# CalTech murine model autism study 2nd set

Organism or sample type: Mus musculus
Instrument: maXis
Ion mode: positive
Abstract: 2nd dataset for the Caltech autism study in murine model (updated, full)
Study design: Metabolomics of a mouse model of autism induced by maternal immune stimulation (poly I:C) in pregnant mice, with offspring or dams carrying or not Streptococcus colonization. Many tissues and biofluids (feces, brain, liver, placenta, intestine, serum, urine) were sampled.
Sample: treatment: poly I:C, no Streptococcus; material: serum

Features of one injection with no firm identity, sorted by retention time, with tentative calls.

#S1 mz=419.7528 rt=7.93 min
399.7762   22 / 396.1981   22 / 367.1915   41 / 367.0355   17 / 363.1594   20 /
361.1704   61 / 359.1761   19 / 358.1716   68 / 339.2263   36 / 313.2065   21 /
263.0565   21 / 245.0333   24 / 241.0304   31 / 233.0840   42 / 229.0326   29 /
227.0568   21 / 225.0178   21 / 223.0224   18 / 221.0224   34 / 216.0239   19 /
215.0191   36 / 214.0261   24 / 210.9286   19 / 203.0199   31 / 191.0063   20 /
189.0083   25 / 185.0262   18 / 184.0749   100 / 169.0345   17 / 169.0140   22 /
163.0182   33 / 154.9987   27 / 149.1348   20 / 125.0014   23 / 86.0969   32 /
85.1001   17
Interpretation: No confident formula. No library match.

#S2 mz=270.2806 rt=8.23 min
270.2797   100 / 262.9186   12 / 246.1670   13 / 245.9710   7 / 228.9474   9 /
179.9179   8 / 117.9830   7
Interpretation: Best ion formula, uncertain: C17H36NO+. A better scan would help confirm this.

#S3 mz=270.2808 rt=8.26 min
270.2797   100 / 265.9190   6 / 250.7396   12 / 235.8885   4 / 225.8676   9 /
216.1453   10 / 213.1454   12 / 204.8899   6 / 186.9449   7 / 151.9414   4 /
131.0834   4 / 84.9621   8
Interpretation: Best ion formula, uncertain: C17H36NO+. A better scan would help confirm this.

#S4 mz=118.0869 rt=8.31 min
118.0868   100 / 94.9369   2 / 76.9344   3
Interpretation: Best ion formula, uncertain: C5H12NO2+. A better scan would help confirm this.

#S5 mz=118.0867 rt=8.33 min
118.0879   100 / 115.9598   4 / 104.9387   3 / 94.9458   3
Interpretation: Best ion formula, uncertain: C5H12NO2+.

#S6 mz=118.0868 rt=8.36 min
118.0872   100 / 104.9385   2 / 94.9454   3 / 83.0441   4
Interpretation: Best ion formula, uncertain: C5H12NO2+.

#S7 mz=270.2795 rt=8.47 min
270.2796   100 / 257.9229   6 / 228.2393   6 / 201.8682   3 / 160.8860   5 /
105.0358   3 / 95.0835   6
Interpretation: Best ion formula, uncertain: C17H36NO+.

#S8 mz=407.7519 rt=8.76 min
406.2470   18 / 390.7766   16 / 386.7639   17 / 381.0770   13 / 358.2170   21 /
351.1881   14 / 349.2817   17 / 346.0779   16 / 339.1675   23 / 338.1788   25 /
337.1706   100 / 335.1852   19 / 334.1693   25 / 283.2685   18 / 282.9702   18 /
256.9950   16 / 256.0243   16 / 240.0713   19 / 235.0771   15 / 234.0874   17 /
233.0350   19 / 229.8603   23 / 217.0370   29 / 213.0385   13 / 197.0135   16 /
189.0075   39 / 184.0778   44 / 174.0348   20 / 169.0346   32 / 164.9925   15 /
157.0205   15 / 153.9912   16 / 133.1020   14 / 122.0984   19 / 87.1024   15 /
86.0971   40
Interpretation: No confident formula. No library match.
